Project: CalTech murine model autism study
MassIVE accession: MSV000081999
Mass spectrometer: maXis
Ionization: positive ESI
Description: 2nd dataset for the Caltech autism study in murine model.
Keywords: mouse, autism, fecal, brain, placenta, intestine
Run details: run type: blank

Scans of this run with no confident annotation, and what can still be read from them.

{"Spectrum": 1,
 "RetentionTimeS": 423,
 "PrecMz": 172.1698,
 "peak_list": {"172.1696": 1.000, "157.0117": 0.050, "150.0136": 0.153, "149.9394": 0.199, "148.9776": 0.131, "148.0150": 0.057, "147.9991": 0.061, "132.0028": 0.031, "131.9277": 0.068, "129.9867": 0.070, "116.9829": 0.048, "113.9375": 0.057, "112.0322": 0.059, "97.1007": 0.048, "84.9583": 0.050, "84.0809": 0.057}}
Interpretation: Tentative composition C10H22NO+. This scan alone may not settle the call.

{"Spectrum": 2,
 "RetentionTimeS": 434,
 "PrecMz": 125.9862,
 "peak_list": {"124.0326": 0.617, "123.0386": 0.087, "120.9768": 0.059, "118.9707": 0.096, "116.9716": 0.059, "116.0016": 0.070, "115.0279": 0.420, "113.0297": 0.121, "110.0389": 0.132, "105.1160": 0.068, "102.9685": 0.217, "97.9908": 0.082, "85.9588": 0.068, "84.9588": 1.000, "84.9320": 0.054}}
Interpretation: Reads as inorganic or metal-containing ion. This scan alone may not settle the call.

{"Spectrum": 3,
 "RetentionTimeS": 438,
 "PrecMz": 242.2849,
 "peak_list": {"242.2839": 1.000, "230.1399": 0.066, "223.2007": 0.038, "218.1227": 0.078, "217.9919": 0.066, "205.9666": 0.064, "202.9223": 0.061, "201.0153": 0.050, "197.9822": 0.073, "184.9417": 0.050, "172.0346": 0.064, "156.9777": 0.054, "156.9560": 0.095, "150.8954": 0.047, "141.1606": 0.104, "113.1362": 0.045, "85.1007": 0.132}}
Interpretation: Tentative composition C16H36N+.

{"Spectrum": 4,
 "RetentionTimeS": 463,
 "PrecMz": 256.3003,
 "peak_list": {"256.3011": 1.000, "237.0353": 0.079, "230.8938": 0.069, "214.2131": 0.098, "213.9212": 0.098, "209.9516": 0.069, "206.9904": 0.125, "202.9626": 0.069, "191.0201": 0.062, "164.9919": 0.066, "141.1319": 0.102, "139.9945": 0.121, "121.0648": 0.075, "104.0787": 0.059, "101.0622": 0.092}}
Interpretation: Tentative composition C17H38N+. This scan alone may not settle the call.

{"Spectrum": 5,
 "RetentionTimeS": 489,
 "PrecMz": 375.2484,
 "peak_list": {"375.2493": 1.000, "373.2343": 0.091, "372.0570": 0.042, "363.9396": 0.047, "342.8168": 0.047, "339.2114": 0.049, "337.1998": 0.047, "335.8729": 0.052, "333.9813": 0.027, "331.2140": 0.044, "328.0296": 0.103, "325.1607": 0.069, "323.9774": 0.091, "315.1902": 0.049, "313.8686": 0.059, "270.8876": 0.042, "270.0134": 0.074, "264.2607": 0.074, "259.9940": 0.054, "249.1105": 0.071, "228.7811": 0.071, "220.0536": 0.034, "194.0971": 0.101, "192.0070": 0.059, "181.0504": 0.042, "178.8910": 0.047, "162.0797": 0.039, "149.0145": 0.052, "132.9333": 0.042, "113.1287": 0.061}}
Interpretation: Tentative composition C21H36NaO4+. This scan alone may not settle the call.

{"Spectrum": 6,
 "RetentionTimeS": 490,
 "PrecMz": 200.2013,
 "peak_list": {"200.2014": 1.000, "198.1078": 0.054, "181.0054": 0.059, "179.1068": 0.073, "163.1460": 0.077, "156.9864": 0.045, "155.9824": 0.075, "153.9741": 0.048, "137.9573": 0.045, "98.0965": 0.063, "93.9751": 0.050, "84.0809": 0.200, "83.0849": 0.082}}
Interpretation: C12H26NO+; most likely C12H25NO as [M+H]+. No structure assigned.

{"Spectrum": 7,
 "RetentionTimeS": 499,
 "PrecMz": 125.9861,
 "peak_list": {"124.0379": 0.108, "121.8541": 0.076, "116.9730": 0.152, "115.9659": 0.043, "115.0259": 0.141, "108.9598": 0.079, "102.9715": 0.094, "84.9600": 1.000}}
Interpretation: Reads as inorganic or metal-containing ion.

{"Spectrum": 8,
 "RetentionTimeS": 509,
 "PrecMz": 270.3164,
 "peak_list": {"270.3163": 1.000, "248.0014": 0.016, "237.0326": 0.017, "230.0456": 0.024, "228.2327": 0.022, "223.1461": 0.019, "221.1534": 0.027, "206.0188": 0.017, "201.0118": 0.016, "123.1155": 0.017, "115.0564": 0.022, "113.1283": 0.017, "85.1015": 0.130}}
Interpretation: The ion is C18H40N+.
